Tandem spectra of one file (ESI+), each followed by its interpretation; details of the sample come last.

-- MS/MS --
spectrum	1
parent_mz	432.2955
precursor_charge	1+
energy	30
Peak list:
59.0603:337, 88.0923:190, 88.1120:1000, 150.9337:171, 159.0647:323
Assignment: Best ion formula, uncertain: C22H42NO7+. This scan alone may not settle the call. The spectrum may be mixed. Retention 1027 s.
Peaks:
  m/z 159.0647 C7H11O4+
  m/z 88.1120 C5H14N+

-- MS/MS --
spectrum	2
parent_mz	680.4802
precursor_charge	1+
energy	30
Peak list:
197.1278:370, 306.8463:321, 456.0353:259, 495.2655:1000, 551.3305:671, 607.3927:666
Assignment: Best ion formula, uncertain: C42H67NO4P+. This scan alone may not settle the call. Retention 1025 s.

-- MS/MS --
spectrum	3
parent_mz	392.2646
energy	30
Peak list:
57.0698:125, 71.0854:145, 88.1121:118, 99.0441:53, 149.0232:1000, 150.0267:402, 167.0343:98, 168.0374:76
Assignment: Best ion formula, uncertain: C19H38NO7+. Another ion of the same compound would help confirm this. The spectrum may be mixed. Retention 1028 s.
Peaks:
  m/z 167.0343 C8H7O4+
  m/z 149.0232 C8H5O3+
  m/z 99.0441 C5H7O2+
  m/z 88.1121 C5H14N+
  m/z 71.0854 C5H11+
  m/z 57.0698 C4H9+

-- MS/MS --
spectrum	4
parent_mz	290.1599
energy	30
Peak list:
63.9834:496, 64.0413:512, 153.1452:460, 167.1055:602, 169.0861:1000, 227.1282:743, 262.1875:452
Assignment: Ion formula C13H24NO6+; adduct and structure open. This scan alone may not settle the call. The spectrum may be mixed. Retention 1027 s.
Candidates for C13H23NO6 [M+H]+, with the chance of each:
  diethyl 2-[(2S)-4-methyl-1-nitropentan-2-yl]propanedioate, CCOC(=O)C(C(=O)OCC)C(CC(C)C)C[N+](=O)[O-] (0.15)
  none of these (0.85)
Peaks:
  m/z 227.1282 C12H19O4+ loss of CH5NO2
  m/z 169.0861 C9H13O3+ loss of C4H11NO3
  m/z 167.1055 C10H15O2+ loss of C3H9NO4

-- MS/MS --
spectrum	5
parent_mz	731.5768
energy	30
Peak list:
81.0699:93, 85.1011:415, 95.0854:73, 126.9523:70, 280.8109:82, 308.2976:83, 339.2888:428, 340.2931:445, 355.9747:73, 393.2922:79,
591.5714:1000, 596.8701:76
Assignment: Best ion formula, uncertain: C41H81NO7P+. Likely class: Glycerophospholipids. The selected precursor is its M+1 isotope peak. Retention 1026 s.

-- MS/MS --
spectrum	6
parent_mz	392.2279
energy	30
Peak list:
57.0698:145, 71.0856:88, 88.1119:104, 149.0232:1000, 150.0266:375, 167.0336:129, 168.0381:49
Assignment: Best ion formula, uncertain: C18H34NO8+. Another ion of the same compound would help confirm this. The spectrum may be mixed. Retention 1025 s.
Peaks:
  m/z 167.0336 C8H7O4+
  m/z 149.0232 C8H5O3+
  m/z 88.1119 C5H14N+
  m/z 71.0856 C5H11+
  m/z 57.0698 C4H9+

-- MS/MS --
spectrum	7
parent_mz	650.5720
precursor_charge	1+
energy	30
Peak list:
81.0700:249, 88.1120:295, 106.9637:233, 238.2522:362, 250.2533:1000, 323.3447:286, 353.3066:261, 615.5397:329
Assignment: Best ion formula, uncertain: C40H76NO5+. Retention 1026 s.
Peaks:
  m/z 353.3066 C25H39N+•
  m/z 250.2533 C17H32N+
  m/z 238.2522 C16H32N+
  m/z 81.0700 C6H9+

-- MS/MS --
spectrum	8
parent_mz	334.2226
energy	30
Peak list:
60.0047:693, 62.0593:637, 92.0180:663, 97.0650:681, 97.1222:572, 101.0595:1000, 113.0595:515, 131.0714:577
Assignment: Best ion formula, uncertain: C16H32NO6+. This scan alone may not settle the call. The spectrum may be mixed. Retention 1028 s.
Peaks:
  m/z 113.0595 C6H9O2+
  m/z 101.0595 C5H9O2+
  m/z 97.0650 C6H9O+
  m/z 62.0593 C2H8NO+

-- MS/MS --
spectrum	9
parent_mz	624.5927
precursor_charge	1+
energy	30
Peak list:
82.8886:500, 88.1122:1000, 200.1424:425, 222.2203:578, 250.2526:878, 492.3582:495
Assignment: Probably Cer 39:1;O3, C39H77NO4, as [M+H]+. Retention 1027 s.
Peaks:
  m/z 250.2526 C17H32N+
  m/z 222.2203 C15H28N+
  m/z 200.1424 C14H18N+
  m/z 88.1122 C5H14N+

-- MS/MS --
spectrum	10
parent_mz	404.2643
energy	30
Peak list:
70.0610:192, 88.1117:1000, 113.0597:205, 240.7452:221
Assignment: Best ion formula, uncertain: C20H38NO7+. This scan alone may not settle the call. Retention 1025 s.
Peaks:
  m/z 113.0597 C6H9O2+
  m/z 88.1117 C5H14N+

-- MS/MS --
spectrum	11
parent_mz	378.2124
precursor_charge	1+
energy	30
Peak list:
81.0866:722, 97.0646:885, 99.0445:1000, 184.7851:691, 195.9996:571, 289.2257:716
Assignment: Ion formula C17H32NO8+; adduct and structure open. This scan alone may not settle the call. Retention 1028 s.

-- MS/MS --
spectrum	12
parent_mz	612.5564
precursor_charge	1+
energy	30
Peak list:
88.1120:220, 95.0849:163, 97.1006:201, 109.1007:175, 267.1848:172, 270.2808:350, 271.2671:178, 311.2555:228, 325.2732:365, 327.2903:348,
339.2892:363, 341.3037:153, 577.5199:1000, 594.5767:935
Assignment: Ion formula C37H74NO5+; adduct and structure open. Retention 1028 s.

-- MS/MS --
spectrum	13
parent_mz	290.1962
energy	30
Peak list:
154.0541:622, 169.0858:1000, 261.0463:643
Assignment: Best ion formula, uncertain: C14H28NO5+. This scan alone may not settle the call. Some main peaks are unassigned, so the spectrum may be mixed. The spectrum may be mixed. Retention 1026 s.

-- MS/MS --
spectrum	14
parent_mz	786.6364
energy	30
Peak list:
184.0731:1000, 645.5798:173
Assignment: Best ion formula, uncertain: C45H89NO7P+. The spectrum may be mixed. Retention 1026 s.
Peaks:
  m/z 645.5798 C42H77O4+ loss of C3H12NO3P
  m/z 184.0731 C5H15NO4P+

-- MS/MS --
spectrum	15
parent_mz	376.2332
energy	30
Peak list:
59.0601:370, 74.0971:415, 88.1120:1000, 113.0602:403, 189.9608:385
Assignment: Best ion formula, uncertain: C18H34NO7+. This scan alone may not settle the call. Retention 1028 s.
Peaks:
  m/z 113.0602 C6H9O2+
  m/z 88.1120 C5H14N+
  m/z 74.0971 C4H12N+

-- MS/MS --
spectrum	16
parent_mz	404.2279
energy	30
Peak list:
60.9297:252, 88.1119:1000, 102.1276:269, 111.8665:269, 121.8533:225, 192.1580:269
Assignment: By mass alone: 102.1276 C6H16N+, 88.1119 C5H14N+. The spectrum may be mixed. Retention 1027 s.

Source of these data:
Sample origin: Caenorhabditis elegans
MS platform: Thermo Orbitrap ID-X Tribrid
Sample: medium: NGM plates with OP50, 51 mM NaCl; time: day 1 adult; method: positive mode lipidomics, C18; genotype: osm-8(dr170) ptr-23(dr180) double mutant; material: whole worms (day 1 adults); chromatography: Reversed phase; Thermo Accucore Vanquish C18+ UHPLC (100 x 2.1mm, 1.5um)
Project: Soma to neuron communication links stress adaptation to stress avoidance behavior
